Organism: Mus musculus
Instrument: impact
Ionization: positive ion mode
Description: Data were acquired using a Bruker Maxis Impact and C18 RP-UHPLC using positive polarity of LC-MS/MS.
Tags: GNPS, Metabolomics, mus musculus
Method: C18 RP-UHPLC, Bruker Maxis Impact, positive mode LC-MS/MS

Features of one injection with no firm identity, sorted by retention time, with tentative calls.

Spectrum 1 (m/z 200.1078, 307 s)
80.053, 3.3%
81.034, 3.2%
91.055, 3.1%
106.065, 13.5% C7H8N+ (C6H6O lost)
107.074, 14.2% C7H9N+•
108.044, 17.3% C6H6NO+ (C7H8 lost)
109.053, 100.0% C6H7NO+•
110.055, 4.8%
167.075, 3.6%
183.080, 2.7%
185.086, 7.5%
186.083, 2.6%
200.108, 29.6% C13H14NO+ precursor
-> [M+H]+ of C13H13NO; a weak lead is 3-(4-methylanilino)phenol, Cc1ccc(Nc2cccc(O)c2)cc1 or something close to it.

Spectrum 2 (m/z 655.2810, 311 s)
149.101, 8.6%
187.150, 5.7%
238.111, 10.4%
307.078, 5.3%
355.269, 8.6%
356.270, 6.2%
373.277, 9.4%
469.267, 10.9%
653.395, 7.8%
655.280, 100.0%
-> Best ion formula, uncertain: C36H39N4O8+. A better scan would help confirm this.

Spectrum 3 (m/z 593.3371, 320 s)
124.077, 7.1% C7H10NO+
180.103, 100.0% C10H14NO2+
181.106, 12.1%
301.156, 2.4%
303.172, 58.9% C17H23N2O3+
304.176, 12.5%
343.167, 15.5% C19H23N2O4+
344.173, 10.6% C19H24N2O4+•
345.178, 2.3%
468.252, 11.4%
469.255, 3.2%
-> Tentatively Urobilinogen, CCC1=C(C)C(Cc2[nH]c(Cc3[nH]c(CC4NC(=O)C(C)=C4CC)c(C)c3CCC(=O)O)c(CCC(=O)O)c2C)NC1=O (C33H44N4O6, [M+H]+). Class: Tetrapyrroles and derivatives.
Ranked candidates for C33H44N4O6 [M+H]+: Urobilinogen, CCC1=C(C)C(Cc2[nH]c(Cc3[nH]c(CC4NC(=O)C(C)=C4CC)c(C)c3CCC(=O)O)c(CCC(=O)O)c2C)NC1=O 65% | CCC1=C(C)C(Cc2[nH]c(Cc3[nH]c(CC4NC(=O)C(CC)=C4C)c(C)c3CCC(=O)O)c(CCC(=O)O)c2C)NC1=O 6% | something else 29%
